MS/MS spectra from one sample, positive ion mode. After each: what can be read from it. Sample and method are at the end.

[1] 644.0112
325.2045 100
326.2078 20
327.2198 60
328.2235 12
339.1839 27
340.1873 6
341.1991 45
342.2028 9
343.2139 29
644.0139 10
Likely inorganic or metal-containing ion. This scan alone may not settle the call. (p = 0.78). tR 0.1 min.

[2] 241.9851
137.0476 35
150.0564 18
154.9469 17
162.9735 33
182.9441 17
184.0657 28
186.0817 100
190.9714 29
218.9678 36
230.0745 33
Likely inorganic or metal-containing ion. This scan alone may not settle the call. (p = 0.73). tR 0.2 min.

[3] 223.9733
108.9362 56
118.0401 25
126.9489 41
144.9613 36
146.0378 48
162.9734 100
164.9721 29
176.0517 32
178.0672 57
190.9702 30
Likely inorganic or metal-containing ion. (p = 0.80). tR 0.2 min.

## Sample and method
Source: Sarcophyton glaucum
Mass spectrometer: maXis
Study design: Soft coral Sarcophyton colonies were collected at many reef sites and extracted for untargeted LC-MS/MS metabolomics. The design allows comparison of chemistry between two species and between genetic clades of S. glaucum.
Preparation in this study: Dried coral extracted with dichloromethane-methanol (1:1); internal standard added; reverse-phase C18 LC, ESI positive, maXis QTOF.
Method: C18 reverse phase, ESI positive, maXis
Latitude and longitude as deposited: 7.83 N, 134.52 E
Genotype: clade F
Material: soft coral tissue, dried
Extract: dichloromethane-methanol (1:1)
Data set: Sarcophyton coral samples from Palau
